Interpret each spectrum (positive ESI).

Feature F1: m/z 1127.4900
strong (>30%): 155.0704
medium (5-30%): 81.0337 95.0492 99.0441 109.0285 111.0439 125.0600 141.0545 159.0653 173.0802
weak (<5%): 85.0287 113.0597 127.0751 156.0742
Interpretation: Tentatively Demethyl chromomycin A4, COC(C(=O)C(O)C(C)O)C1Cc2cc3cc(OC4CC(OC5CC(O)C(OC)C(C)O5)C(OC(C)=O)C(C)O4)c(C)c(O)c3c(O)c2C(=O)C1OC1CC(OC2CC(OC3CC(C)(O)C(O)C(C)O3)C(O)C(C)O2)C(O)CO1 or a related isomer (C54H78O25, [M+H]+). RT = 5.5 min

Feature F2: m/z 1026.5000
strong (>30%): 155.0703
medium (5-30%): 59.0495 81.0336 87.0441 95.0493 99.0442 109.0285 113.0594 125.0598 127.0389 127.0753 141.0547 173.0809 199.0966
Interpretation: Small ions: 155.0703 C8H11O3+, 141.0547 C7H9O3+, 127.0753 C7H11O2+, 109.0285 C6H5O2+, 99.0442 C5H7O2+, 95.0493 C6H7O+, 81.0336 C5H5O+, 59.0495 C3H7O+. RT = 5.5 min

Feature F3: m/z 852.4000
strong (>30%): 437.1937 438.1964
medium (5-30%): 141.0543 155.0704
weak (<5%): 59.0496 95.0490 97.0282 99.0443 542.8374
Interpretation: Best ion formula, uncertain: C47H58N5O8S+. RT = 5.5 min.
Candidates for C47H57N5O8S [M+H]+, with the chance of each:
- 34% C=CC=C(COC(=O)C(C)(C)COC(C)(C)CCNC(=O)CCCC1SCC2NC(=O)NC21)c1cccc(NC(=O)c2ccc(N3C(=O)C4C5C=CC(C5)C4C3=O)cc2)c1C
- 66% none of these

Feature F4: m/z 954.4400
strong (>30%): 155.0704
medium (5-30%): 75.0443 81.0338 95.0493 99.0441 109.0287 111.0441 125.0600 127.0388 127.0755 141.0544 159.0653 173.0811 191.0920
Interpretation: Small ions: 173.0811 C8H13O4+, 155.0704 C8H11O3+, 141.0544 C7H9O3+, 125.0600 C7H9O2+, 111.0441 C6H7O2+, 109.0287 C6H5O2+, 99.0441 C5H7O2+, 95.0493 C6H7O+. RT = 5.5 min

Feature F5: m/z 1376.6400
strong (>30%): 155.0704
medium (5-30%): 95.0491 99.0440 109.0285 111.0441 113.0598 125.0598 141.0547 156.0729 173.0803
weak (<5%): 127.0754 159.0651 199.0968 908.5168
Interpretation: Small ions: 155.0704 C8H11O3+, 141.0547 C7H9O3+, 125.0598 C7H9O2+, 113.0598 C6H9O2+, 111.0441 C6H7O2+, 109.0285 C6H5O2+, 99.0440 C5H7O2+, 95.0491 C6H7O+. RT = 5.5 min

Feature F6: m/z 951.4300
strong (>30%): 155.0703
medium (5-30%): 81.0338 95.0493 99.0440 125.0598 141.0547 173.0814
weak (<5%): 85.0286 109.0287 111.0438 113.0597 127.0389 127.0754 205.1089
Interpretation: Small ions: 155.0703 C8H11O3+, 141.0547 C7H9O3+, 125.0598 C7H9O2+, 99.0440 C5H7O2+, 95.0493 C6H7O+, 81.0338 C5H5O+. RT = 5.5 min

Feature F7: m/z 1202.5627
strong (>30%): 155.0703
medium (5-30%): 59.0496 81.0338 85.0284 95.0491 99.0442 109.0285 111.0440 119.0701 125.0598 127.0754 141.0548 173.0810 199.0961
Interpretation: Small ions: 173.0810 C8H13O4+, 155.0703 C8H11O3+, 141.0548 C7H9O3+, 125.0598 C7H9O2+, 109.0285 C6H5O2+, 99.0442 C5H7O2+, 95.0491 C6H7O+, 59.0496 C3H7O+. RT = 5.5 min

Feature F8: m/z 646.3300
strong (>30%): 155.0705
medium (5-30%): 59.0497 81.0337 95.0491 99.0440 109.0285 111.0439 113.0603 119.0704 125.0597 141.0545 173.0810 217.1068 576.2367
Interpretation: Best ion formula, uncertain: C27H52NO16+. RT = 5.5 min

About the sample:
Organism or sample type: Homo sapiens
Instrument: Q Exactive
Material: saliva
Extract: 80% methanol
Time: 10:00 h
Study: SEED - Saliva Dataset
